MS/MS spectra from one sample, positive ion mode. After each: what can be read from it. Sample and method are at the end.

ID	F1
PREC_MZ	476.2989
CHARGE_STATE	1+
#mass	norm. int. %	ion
89.060	3
97.065	4	C6H9O+
107.967	6
113.060	3	C6H9O2+
123.081	4	C8H11O+
125.060	5	C7H9O2+
177.051	3
252.062	3	C10H13NaO6+•
398.012	3
420.236	11	C21H35NNaO6+ (loss of C4H8)
476.299	100	precursor
-> Tentative composition C25H43NNaO6+. This scan alone may not settle the call. Estimated probability 0.85. RT 417 s.

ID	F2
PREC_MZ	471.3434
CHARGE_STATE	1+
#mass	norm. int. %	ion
149.096	5	C10H13O+
176.107	13	C11H14NO+
178.123	44	C11H16NO+
179.127	8
222.113	14	C12H16NO3+
224.129	4	C12H18NO3+
240.123	4	C12H18NO4+
250.108	100	C13H16NO4+
251.111	26
268.118	14
-> Tentative composition C25H47N2O6+. This ion alone may not settle the call. Estimated probability 0.72. RT 417 s.

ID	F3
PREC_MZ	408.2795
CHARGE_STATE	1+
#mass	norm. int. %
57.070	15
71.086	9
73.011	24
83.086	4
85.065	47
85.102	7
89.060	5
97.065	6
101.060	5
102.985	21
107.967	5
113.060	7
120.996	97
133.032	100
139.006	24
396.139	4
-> Fragments with one fitting formula: 97.065 C6H9O+, 85.102 C6H13+, 85.065 C5H9O+, 71.086 C5H11+, 57.070 C4H9+. Tentative formulas, best first: C20H42NO5S+ (95% of fragment height). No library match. RT 419 s.

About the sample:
Source: Homo sapiens
Instrument: Q Exactive
This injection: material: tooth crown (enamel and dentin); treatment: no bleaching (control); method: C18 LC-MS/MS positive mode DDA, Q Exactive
Dataset: phase 3 300 human teeth samples
Repository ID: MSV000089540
